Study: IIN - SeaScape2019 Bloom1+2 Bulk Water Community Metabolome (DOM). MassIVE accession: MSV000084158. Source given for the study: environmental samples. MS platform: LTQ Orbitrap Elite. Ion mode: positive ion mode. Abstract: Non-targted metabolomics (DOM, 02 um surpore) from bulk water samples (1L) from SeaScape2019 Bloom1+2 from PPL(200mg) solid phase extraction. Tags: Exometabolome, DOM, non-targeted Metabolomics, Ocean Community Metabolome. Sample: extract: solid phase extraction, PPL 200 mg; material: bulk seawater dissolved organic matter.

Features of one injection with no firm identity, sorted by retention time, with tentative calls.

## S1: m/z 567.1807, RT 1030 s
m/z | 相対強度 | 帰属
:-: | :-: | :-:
149.0231 | 2.42 | C8H5O3+
445.2189 | 7.73 | 
481.1092 | 4.08 | C23H22NaO10+
486.3179 | 4.80 | 
487.3210 | 4.31 | 
509.1769 | 21.30 | C26H30NaO9+
519.2381 | 3.89 | 
523.2684 | 3.00 | 
537.2469 | 8.45 | 
567.1817 | 100.00 | C28H32NaO11+ precursor
What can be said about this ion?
Tentative composition C28H32NaO11+. Confidence 0.83.

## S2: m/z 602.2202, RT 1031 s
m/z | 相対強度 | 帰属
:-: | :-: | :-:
59.0489 | 26.25 | C3H7O+
97.0643 | 19.38 | C6H9O+
115.0751 | 100.00 | C6H11O2+
117.0908 | 15.78 | C6H13O2+
149.0232 | 41.55 | C8H5O3+
217.0866 | 23.11 | 
235.0960 | 64.60 | C13H15O4+
383.1114 | 36.74 | C21H19O7+
401.1225 | 30.88 | C21H21O8+
469.1850 | 76.90 | C26H29O8+
Which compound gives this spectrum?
Ion C30H36NO12+, likely [M+NH4]+ of C30H32O12; structure open. Likely class: Carboxylic acids and derivatives. This scan alone may not settle the call. Confidence 0.92.
Chance of each structure for C30H32O12 [M+NH4]+: CC(C)(COC(=O)C=CC(=O)O)COC(=O)c1ccc(C(=O)OCC(C)(C)COC(=O)c2ccc(C(=O)O)cc2)cc1 (in silico) 11% | not listed 89%

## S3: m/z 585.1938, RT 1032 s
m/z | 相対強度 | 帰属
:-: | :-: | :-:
73.0644 | 47.73 | C4H9O+
145.0857 | 100.00 | C7H13O3+
149.0231 | 31.18 | C8H5O3+
217.0863 | 13.51 | C13H13O3+
235.0960 | 22.75 | C13H15O4+
401.1215 | 13.68 | C21H21O8+
469.1868 | 15.64 | 
495.2367 | 53.47 | 
526.2750 | 14.10 | 
539.2638 | 43.09 | 
What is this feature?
Tentative composition C30H33O12+. This ion alone may not settle the call. Confidence 0.65.
